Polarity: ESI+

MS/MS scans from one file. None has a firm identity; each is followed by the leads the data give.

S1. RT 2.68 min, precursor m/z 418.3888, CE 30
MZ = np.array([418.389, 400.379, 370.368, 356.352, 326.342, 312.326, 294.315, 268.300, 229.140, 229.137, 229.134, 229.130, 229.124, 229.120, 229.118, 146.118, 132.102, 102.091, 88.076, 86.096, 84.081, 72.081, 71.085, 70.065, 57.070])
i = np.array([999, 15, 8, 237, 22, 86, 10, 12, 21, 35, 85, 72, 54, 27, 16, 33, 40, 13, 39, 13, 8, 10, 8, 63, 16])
ann = ["C24H52NO4+ (precursor)", "C24H50NO3+ (loss of H2O)", "", "C22H46NO2+ (loss of C2H6O2)", "C21H44NO+ (loss of C3H8O3)", "C20H42NO+", "", "C18H38N+", "", "", "", "", "", "", "", "C7H16NO2+", "C6H14NO2+", "C5H12NO+", "C4H10NO+", "C5H12N+", "", "C4H10N+", "", "C4H8N+", "C4H9+"]
Interpretation: Best ion formula, uncertain: C24H52NO4+. Confidence 0.79.
Chance of each structure: CCCCCCCCCCCCCCCCN(CCOCCO)CCOCCO as [M+H]+ (0.34); bis(2-hydroxyethyl)-bis(2-octoxyethyl)azanium, CCCCCCCCOCC[N+](CCO)(CCO)CCOCCCCCCCC as [M]+ (0.06); bis[2-(2-hydroxyethoxy)ethyl]-methyl-pentadecylazanium, CCCCCCCCCCCCCCC[N+](C)(CCOCCO)CCOCCO as [M]+ (0.03); not listed (0.57)

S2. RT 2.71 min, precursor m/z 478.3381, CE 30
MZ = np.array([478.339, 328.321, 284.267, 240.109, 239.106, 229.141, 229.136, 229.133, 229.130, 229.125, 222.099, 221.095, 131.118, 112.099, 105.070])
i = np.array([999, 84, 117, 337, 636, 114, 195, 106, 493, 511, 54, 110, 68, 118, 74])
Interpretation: Likely formula C24H48N2O5S ([M+H]+, ion C24H49N2O5S+). Likely class: Diazinanes. What was isolated is the M+1 isotope of that ion. Confidence 0.87.

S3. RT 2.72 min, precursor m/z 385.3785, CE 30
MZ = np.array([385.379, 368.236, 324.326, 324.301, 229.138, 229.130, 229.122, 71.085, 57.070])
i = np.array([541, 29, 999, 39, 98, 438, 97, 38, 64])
ann = ["C23H49N2O2+ (precursor)", "", "C21H42NO+ (loss of C2H7NO)", "", "", "", "", "", "C4H9+"]
Interpretation: Best ion formula, uncertain: C23H49N2O2+. Confidence 0.65.
Chance of each structure for C23H48N2O2 [M+H]+: N,N-dimethyl-3-(octadecanoylamino)propan-1-amine oxide, CCCCCCCCCCCCCCCCCC(=O)NCCC[N+](C)(C)[O-] (0.37); CC(C)CCCCCCCCCCCCCCC(=O)NCCC[N+](C)(C)[O-] (0.04); N-[3-(2-hydroxyethylamino)propyl]octadecanamide, CCCCCCCCCCCCCCCCCC(=O)NCCCNCCO (0.04); not listed (0.55)

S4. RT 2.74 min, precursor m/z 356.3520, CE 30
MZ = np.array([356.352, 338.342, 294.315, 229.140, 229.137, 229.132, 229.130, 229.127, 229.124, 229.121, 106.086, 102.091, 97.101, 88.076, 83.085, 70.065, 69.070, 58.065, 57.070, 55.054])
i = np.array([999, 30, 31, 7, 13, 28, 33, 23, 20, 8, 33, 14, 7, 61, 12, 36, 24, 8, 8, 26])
ann = ["C22H46NO2+ (precursor)", "C22H44NO+ (loss of H2O)", "C20H40N+ (loss of C2H6O2)", "", "", "", "", "", "", "", "C4H12NO2+", "C5H12NO+", "C7H13+", "C4H10NO+", "C6H11+", "C4H8N+", "C5H9+", "C3H8N+", "C4H9+", "C4H7+"]
Interpretation: [M+H]+ of C22H45NO2; a weak lead is n-oleyldiethanolamine, CCCCCCCCC=CCCCCCCCCN(CCO)CCO or something close to it. Confidence 0.68.
Chance of each structure for C22H45NO2 [M+H]+: n-oleyldiethanolamine, CCCCCCCCC=CCCCCCCCCN(CCO)CCO (0.68); not listed (0.32)

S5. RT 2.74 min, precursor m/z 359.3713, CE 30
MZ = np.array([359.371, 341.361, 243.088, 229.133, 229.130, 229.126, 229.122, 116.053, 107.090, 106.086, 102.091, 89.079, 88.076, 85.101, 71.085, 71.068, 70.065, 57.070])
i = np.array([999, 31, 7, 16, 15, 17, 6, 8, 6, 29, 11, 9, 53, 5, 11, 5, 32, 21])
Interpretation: Ion formula C22H48NO2+; adduct and structure open. What was isolated is the M+1 isotope of that ion. Confidence 0.98.

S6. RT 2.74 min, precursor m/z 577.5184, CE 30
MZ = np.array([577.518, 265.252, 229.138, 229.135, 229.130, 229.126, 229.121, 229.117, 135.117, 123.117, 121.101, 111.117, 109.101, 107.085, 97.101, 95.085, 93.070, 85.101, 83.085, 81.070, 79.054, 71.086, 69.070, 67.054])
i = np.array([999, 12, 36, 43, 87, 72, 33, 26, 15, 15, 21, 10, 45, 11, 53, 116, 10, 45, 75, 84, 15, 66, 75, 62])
ann = ["C37H69O4+ (precursor)", "C18H33O+", "", "", "", "", "", "", "C10H15+", "C9H15+", "C9H13+", "C8H15+", "C8H13+", "C8H11+", "C7H13+", "C7H11+", "C7H9+", "C6H13+", "C6H11+", "C6H9+", "C6H7+", "C5H11+", "C5H9+", "C5H7+"]
Interpretation: Best ion formula, uncertain: C37H69O4+.

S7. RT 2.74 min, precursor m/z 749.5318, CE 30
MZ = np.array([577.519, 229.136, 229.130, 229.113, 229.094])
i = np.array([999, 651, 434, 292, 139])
ann = ["C37H69O4+", "", "", "", ""]
Interpretation: Likely formula C40H77O10P ([M+H]+, ion C40H78O10P+). Confidence 0.95.

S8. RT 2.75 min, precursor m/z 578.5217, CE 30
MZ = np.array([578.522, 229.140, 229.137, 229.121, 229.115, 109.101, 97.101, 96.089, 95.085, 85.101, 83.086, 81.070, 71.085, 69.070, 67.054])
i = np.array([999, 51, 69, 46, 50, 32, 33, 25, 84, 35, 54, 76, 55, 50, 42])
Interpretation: Best ion formula, uncertain: C37H69O4+.

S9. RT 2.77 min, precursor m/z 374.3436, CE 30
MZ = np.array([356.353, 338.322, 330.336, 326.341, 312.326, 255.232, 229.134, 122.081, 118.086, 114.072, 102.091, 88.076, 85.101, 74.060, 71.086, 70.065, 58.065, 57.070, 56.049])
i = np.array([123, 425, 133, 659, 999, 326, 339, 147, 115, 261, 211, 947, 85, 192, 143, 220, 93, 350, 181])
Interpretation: Losses from the precursor: 2 H2O to 338.322, CH4S to 326.341. Small ions: 122.081 C4H12NO3+, 118.086 C5H12NO2+, 102.091 C5H12NO+, 88.076 C4H10NO+, 85.101 C6H13+, 74.060 C3H8NO+, 71.086 C5H11+, 70.065 C4H8N+, 58.065 C3H8N+, 57.070 C4H9+, 56.049 C3H6N+. Possible markers: 70.065 (proline immonium).

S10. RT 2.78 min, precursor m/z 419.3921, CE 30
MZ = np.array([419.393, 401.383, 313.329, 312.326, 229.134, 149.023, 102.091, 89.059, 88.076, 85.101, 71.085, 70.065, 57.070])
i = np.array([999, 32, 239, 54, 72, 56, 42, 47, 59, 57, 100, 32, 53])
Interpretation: Likely formula C24H51NO4 ([M+H]+, ion C24H52NO4+). Likely class: Organonitrogen compounds. What was isolated is the M+1 isotope of that ion. Confidence 0.87.

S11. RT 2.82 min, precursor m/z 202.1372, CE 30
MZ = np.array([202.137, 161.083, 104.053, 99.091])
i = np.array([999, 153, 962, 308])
ann = ["C9H20N3S+ (precursor)", "", "C4H10NS+ (loss of C5H10N2)", "C5H11N2+"]
Interpretation: Likely formula C9H19N3S ([M+H]+, ion C9H20N3S+). Confidence 0.82.
Chance of each structure for C9H19N3S [M+H]+: CC(S)N1CCC2CCNCN2C1 (0.10); not listed (0.90)

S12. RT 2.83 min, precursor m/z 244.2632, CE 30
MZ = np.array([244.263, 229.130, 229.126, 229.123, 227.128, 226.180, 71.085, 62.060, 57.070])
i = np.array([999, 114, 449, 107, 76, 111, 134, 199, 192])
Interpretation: Likely formula C15H33NO ([M+H]+, ion C15H34NO+).

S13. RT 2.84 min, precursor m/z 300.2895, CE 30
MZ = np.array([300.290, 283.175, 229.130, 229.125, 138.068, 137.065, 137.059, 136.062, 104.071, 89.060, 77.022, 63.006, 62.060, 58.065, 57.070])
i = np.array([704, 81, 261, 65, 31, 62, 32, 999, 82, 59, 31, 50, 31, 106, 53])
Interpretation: Likely formula C18H37NO2 ([M+H]+, ion C18H38NO2+). Much of the strong signal is not assigned to this ion.

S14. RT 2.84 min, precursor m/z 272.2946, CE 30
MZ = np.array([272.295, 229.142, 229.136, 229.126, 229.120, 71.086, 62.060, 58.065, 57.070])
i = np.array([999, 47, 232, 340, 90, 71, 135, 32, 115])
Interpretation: Best ion formula, uncertain: C17H38NO+. The call may need more than this one scan.

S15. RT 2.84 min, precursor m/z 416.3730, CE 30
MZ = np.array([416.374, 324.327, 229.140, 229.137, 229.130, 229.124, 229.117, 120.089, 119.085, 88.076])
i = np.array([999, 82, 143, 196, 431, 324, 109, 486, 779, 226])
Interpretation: Best ion formula, uncertain: C24H50NO4+.

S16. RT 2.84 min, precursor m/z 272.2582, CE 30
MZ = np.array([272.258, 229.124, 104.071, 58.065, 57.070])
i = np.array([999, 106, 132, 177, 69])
ann = ["C16H34NO2+ (precursor)", "", "C4H10NO2+", "C3H8N+", "C4H9+"]
Interpretation: Likely formula C16H33NO2 ([M+H]+, ion C16H34NO2+). Confidence 0.90.
Chance of each structure: 2-(Dodecyldimethylammonio)acetate, CCCCCCCCCCCC[N+](C)(C)CC(=O)[O-] as [M+H]+ (0.41); dodecyl 2-(dimethylamino)acetate, CCCCCCCCCCCCOC(=O)CN(C)C as [M+H]+ (0.09); Dodecyl methacrylate, C=C(C)C(=O)OCCCCCCCCCCCC as [M+NH4]+ (0.04); not listed (0.46)

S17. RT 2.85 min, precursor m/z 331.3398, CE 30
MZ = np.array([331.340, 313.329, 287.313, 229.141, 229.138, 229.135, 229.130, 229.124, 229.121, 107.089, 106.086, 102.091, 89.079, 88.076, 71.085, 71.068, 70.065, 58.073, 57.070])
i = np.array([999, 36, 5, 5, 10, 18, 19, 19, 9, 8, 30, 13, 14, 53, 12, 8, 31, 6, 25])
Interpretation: Losses from the precursor: H2O to 313.329. Small ions: 106.086 C4H12NO2+, 102.091 C5H12NO+, 88.076 C4H10NO+, 71.085 C5H11+, 70.065 C4H8N+, 57.070 C4H9+. Possible markers: 70.065 (proline immonium).

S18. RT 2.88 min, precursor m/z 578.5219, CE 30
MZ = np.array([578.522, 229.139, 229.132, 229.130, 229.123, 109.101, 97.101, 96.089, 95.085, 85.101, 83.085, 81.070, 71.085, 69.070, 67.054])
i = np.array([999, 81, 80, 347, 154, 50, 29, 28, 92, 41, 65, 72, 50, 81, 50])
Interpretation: Ion formula C37H69O4+; adduct and structure open. What was isolated is the M+1 isotope of that ion.

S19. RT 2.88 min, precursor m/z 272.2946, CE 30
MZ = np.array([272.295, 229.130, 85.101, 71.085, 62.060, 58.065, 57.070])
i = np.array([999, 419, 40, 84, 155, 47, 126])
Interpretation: Best ion formula, uncertain: C17H38NO+. The call may need more than this one scan.
